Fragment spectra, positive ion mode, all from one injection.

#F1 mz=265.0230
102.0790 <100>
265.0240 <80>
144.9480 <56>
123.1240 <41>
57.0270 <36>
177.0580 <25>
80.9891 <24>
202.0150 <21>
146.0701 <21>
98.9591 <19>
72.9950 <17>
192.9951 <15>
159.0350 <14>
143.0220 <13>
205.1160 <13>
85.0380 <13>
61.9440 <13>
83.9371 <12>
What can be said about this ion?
Neutral losses: C8H13NO5 to 61.9440. Formula: undetermined. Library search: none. Retention time: 270 s.

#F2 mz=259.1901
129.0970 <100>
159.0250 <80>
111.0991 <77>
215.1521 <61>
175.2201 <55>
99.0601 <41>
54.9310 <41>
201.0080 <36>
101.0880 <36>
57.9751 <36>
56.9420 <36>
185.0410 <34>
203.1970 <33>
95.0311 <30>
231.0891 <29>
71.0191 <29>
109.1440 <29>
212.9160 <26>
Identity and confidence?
Formula: undetermined. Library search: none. Retention time: 271 s.

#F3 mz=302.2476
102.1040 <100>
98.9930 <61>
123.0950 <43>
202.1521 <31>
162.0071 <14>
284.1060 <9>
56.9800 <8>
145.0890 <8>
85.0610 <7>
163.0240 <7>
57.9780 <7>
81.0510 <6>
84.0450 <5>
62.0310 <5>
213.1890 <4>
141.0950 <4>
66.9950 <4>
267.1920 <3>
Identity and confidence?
Ion formula probably C20H32NO+. Retention time: 271 s.

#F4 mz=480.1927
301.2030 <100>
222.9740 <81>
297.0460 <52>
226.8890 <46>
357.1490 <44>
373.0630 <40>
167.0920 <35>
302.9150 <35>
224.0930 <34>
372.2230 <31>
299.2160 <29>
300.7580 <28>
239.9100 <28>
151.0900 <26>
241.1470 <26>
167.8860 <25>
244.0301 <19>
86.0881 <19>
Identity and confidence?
Formula: undetermined. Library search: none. Retention time: 272 s.

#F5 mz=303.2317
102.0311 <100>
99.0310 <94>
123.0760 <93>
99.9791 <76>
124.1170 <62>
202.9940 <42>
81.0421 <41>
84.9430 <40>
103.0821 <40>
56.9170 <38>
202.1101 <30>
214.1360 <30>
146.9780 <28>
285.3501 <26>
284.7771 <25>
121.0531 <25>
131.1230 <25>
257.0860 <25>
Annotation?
Ion formula probably C20H31O2+. Some main peaks are unassigned, so the spectrum may be mixed. Retention time: 272 s.

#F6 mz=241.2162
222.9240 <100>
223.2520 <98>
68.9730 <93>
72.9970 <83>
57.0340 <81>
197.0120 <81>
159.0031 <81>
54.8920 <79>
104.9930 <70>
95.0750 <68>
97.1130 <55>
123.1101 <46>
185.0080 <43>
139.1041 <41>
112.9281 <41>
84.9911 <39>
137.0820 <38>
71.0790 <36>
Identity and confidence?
Ion formula probably C15H29O2+. Some main peaks are unassigned, so the spectrum may be mixed. Retention time: 272 s.

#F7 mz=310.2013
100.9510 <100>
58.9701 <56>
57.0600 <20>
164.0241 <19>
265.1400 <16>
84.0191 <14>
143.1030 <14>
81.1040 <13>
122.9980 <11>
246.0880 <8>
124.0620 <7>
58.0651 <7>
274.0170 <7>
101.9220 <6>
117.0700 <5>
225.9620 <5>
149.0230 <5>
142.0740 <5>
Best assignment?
Ion formula probably C17H28NO4+. Some main peaks are unassigned, so the spectrum may be mixed. Retention time: 273 s.

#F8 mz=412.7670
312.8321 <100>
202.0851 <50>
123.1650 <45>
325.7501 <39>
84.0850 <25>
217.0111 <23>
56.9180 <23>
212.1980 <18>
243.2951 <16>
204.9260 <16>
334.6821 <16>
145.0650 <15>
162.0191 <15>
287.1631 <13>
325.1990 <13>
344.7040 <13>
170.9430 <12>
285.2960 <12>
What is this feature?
Neutral losses: C5H8 to 344.7040. Formula: undetermined. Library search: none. Retention time: 273 s.

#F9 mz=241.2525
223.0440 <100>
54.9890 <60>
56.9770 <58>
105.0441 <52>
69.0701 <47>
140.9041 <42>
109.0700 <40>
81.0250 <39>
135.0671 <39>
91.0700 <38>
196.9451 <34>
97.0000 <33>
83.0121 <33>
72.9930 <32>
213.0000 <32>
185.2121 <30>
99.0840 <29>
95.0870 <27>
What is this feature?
Formula: undetermined. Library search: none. Retention time: 274 s.

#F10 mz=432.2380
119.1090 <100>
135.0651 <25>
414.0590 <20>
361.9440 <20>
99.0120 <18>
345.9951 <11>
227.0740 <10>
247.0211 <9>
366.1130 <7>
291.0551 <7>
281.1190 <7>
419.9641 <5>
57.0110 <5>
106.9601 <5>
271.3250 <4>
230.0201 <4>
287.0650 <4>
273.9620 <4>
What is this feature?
Ion formula probably C24H34NO6+. Another ion of the same compound would help confirm this. Some main peaks are unassigned, so the spectrum may be mixed. Retention time: 275 s.

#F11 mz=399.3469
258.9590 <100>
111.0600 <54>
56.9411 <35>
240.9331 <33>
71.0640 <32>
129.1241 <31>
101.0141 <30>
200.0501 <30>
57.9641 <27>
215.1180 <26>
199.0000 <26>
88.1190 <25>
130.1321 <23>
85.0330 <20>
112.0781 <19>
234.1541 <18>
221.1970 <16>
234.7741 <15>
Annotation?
Ion formula probably C24H47O4+. This scan alone may not settle the call. Some main peaks are unassigned, so the spectrum may be mixed. Retention time: 277 s.

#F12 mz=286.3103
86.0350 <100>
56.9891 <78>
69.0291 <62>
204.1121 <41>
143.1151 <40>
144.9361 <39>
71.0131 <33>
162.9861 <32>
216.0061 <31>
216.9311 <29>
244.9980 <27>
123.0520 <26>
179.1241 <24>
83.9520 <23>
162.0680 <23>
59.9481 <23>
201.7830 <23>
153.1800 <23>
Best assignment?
Ion formula probably C18H40NO+. Some main peaks are unassigned, so the spectrum may be mixed. Retention time: 278 s.

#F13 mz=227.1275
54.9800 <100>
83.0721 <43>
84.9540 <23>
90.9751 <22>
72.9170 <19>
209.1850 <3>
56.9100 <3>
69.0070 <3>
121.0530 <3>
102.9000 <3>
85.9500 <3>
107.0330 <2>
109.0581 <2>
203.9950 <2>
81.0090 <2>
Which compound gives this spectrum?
The ion is C12H19O4+. This scan alone may not settle the call. Some main peaks are unassigned, so the spectrum may be mixed. Retention time: 278 s.

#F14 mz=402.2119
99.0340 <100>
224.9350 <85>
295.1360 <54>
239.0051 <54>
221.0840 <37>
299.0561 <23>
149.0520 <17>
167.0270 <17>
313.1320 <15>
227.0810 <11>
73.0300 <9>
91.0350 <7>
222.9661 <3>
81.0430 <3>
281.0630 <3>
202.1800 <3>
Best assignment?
Likely siloxane background ion. This scan alone may not settle the call. Retention time: 278 s.

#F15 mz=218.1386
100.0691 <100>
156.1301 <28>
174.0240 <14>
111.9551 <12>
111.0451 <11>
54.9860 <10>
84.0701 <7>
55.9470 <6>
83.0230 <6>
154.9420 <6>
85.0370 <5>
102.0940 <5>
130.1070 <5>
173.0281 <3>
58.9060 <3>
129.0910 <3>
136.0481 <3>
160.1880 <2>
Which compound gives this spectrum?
Ion formula probably C10H20NO4+. Some main peaks are unassigned, so the spectrum may be mixed. Retention time: 278 s.

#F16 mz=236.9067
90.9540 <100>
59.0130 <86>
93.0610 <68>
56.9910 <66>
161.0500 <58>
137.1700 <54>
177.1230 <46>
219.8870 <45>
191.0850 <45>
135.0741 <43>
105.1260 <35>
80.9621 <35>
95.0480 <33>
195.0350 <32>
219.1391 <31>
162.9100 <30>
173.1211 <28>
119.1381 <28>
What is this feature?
Formula: undetermined. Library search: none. Retention time: 278 s.

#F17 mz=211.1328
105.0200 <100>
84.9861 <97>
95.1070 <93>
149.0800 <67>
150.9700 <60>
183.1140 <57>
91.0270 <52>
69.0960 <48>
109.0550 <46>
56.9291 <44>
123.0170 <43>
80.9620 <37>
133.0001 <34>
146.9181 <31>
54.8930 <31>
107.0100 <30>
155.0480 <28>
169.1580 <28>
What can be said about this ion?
Ion formula probably C12H19O3+. Some main peaks are unassigned, so the spectrum may be mixed. Retention time: 279 s.

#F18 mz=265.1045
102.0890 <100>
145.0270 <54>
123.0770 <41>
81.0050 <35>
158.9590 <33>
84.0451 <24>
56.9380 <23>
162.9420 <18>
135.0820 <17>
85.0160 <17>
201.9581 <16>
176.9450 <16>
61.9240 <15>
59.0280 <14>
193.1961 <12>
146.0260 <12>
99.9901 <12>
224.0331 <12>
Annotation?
Formula: undetermined. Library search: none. Retention time: 279 s.

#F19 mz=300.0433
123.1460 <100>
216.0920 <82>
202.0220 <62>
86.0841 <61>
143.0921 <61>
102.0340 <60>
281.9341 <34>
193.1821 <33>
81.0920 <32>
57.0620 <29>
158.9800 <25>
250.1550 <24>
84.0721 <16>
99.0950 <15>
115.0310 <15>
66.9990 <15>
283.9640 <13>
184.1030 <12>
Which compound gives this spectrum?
Formula: undetermined. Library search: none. Retention time: 279 s.

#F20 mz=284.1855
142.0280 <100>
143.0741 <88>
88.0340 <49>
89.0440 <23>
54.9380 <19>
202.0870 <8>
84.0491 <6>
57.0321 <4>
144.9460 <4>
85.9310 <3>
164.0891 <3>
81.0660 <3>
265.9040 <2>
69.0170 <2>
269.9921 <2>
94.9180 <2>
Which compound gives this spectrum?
Ion formula probably C15H26NO4+. Retention time: 279 s.

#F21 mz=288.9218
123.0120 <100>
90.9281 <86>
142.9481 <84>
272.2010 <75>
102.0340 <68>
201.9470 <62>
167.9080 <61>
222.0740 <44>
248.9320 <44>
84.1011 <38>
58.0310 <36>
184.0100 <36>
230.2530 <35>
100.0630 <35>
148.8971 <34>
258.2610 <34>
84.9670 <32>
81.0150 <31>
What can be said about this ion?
Likely inorganic or metal-containing ion. This scan alone may not settle the call. Retention time: 279 s.

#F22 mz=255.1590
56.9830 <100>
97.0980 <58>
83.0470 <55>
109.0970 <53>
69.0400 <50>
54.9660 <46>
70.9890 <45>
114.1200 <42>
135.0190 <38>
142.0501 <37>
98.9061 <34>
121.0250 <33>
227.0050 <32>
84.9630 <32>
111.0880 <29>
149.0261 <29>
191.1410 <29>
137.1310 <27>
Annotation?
Formula: undetermined. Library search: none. Retention time: 279 s.

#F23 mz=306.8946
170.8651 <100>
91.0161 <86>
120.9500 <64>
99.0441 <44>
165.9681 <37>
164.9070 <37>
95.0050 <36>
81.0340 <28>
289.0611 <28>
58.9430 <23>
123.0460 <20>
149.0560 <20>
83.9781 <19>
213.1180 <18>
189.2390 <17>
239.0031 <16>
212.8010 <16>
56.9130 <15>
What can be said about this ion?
Formula: undetermined. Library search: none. Retention time: 280 s.

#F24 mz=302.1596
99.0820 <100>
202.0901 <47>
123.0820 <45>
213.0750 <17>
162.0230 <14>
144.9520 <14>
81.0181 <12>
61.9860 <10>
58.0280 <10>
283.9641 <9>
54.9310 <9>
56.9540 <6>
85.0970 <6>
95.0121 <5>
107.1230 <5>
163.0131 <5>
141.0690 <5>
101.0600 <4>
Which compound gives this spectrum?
The ion is C14H24NO6+. This scan alone may not settle the call. Some main peaks are unassigned, so the spectrum may be mixed. Retention time: 281 s.

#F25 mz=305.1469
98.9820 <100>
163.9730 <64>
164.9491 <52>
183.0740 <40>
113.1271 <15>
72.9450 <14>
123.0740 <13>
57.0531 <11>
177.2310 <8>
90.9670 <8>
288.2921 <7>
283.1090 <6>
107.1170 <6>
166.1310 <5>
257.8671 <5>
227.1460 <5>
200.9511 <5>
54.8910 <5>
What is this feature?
Ion formula probably C14H22N2NaO4+. This scan alone may not settle the call. Some main peaks are unassigned, so the spectrum may be mixed. Retention time: 281 s.

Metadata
Organism or sample type: Homo sapiens
Acquired on: Orbitrap Eclipse
Study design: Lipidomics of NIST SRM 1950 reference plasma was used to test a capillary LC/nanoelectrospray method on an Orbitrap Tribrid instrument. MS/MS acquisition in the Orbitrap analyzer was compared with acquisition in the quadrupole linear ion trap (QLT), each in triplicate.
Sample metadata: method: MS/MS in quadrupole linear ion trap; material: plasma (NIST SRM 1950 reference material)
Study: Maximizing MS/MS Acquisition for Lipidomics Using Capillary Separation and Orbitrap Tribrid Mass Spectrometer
